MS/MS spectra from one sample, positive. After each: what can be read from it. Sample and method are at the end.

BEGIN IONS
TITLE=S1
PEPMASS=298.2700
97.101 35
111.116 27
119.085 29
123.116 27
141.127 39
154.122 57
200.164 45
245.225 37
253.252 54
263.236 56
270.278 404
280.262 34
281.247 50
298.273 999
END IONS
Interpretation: Ion formula probably C18H36NO2+. Confidence 0.79. Elutes at 16.6 min.
Peak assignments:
  97.101 = C7H13+
  111.116 = C8H15+ (C10H21NO2 lost)
  119.085 = C9H11+ (C9H25NO2 lost)
  123.116 = C9H15+ (C9H21NO2 lost)
  141.127 = C9H17O+ (C9H19NO lost)
  154.122 = C9H16NO+ (C9H20O lost)
  200.164 = C11H22NO2+ (C7H14 lost)
  245.225 = C18H29+ (2 H2O + NH3 lost)
  253.252 = C17H33O+ (CH3NO lost)
  263.236 = C18H31O+ (H2O + NH3 lost)
  270.278 = C17H36NO+ (CO lost)
  280.262 = C18H34NO+ (H2O lost)
  281.247 = C18H33O2+ (NH3 lost)
  298.273 = C18H36NO2+ (precursor)

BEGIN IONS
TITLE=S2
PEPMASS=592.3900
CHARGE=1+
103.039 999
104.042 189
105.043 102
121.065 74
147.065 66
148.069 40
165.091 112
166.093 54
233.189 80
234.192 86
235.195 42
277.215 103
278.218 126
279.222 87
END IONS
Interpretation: Fragments with one fitting formula: 121.065 C8H9O+, 103.039 C4H7O3+. Elutes at 16.5 min.

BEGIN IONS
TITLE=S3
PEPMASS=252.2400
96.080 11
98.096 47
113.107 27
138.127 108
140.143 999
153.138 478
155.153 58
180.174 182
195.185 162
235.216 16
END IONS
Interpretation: Unassigned. Elutes at 16.4 min.

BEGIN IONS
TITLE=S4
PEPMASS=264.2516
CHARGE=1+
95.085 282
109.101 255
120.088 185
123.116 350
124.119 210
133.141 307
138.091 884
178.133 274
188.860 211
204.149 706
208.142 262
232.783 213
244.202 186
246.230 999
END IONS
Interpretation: No confident match or formula. Elutes at 16.3 min.

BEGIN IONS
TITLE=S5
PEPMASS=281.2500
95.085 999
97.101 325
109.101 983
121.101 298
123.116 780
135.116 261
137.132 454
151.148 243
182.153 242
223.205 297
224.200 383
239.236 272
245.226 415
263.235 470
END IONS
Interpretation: No annotation. Elutes at 16.8 min.

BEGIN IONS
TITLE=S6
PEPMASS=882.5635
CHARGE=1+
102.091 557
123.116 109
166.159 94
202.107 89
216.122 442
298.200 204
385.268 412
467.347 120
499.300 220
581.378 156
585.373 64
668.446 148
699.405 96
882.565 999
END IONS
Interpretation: Fragments with one fitting formula: 166.159 C11H20N+, 123.116 C9H15+, 102.091 C5H12NO+. Elutes at 16.5 min.

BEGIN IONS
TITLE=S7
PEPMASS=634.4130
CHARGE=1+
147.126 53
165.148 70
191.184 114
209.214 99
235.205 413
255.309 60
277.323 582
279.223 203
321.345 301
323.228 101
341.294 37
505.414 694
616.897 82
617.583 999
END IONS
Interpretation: The ion is C32H60NO11+. A better scan would help confirm this. Some main peaks are unassigned, so the spectrum may be mixed. Elutes at 16.1 min.

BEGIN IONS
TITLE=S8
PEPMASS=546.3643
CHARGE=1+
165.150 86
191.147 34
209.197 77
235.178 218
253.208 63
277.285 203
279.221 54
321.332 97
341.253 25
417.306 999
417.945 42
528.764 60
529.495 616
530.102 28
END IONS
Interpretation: The ion is C28H52NO9+. Class: Benzene and substituted derivatives. A better scan would help confirm this. Confidence 0.98. Elutes at 16.8 min.

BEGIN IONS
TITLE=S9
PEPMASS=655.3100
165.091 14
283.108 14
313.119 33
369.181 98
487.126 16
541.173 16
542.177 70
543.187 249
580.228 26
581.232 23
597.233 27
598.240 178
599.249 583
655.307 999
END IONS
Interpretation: Mass differences fit C4H8 to 599.249. Ranked ion formulas (unconfirmed): C37H43N4O7+, score 0.26. Elutes at 16.8 min.

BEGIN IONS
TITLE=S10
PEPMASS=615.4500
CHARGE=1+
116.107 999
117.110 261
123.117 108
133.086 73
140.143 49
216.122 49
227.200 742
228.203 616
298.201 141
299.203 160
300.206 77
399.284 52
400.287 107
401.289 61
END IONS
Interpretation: Fragments with one fitting formula: 133.086 C6H13O3+, 123.117 C9H15+, 116.107 C6H14NO+. Elutes at 16.0 min.

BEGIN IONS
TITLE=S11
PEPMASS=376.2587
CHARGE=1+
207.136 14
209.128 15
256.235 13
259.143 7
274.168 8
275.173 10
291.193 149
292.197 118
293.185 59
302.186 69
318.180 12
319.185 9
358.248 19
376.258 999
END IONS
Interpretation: Tentatively CC(C)(C)C(=O)Nc1cc(NC(=O)C(C)(C)C)cc(NC(=O)C(C)(C)C)c1 (C21H33N3O3, [M+H]+). Class: Benzene and substituted derivatives. Confidence 0.53. Elutes at 16.5 min.
Peak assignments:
  209.128 = C11H17N2O2+ (C10H17NO lost)
  259.143 = C15H19N2O2+ (C6H15NO lost)
  291.193 = C16H25N3O2+•
  293.185 = C16H25N2O3+ (C5H9N lost)
  302.186 = C17H24N3O2+ (C4H10O lost)
  318.180 = C17H24N3O3+ (C4H10 lost)
  358.248 = C21H32N3O2+ (H2O lost)
  376.258 = C21H34N3O3+ (precursor)
Chance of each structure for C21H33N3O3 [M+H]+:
  CC(C)(C)C(=O)Nc1cc(NC(=O)C(C)(C)C)cc(NC(=O)C(C)(C)C)c1, p=0.53
  CC(C)(C)C(=O)Nc1ccc(NC(=O)C(C)(C)C)c(NC(=O)C(C)(C)C)c1, p=0.07
  CCC1C=CCCC2(CC3CCC4CC5(NC(=N2)N34)OC(C)CCC5O)O1, p=0.03
  none of these, p=0.37

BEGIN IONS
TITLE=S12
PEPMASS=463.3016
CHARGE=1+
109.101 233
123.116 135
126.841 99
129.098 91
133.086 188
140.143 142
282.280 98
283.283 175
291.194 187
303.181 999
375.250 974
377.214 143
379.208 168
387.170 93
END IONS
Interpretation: Fragments with one fitting formula: 140.143 C9H18N+, 133.086 C6H13O3+, 123.116 C9H15+, 109.101 C8H13+. Elutes at 16.6 min.

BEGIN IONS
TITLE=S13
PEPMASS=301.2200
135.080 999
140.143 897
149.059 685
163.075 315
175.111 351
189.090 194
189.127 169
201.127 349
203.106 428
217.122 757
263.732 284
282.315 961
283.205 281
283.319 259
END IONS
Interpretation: No confident match or formula. Elutes at 16.5 min.

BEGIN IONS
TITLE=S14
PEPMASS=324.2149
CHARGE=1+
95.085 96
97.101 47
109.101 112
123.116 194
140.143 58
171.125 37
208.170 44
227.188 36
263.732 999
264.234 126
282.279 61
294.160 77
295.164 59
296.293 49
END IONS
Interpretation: Fragments with one fitting formula: 140.143 C9H18N+, 123.116 C9H15+, 109.101 C8H13+, 95.085 C7H11+. Elutes at 16.3 min.

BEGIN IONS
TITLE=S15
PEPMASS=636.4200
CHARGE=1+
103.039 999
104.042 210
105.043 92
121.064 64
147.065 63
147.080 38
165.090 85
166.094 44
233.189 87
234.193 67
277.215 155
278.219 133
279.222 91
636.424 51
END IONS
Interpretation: Fragments with one fitting formula: 121.064 C8H9O+, 103.039 C4H7O3+. Elutes at 16.1 min.

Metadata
Organism: Homo sapiens
Mass spectrometer: LTQ Orbitrap Velos
Method: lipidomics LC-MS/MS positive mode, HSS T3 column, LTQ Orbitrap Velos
Material: primary human airway epithelial cells
Treatment: icMERS-CoV infection
Time: 36 h
Data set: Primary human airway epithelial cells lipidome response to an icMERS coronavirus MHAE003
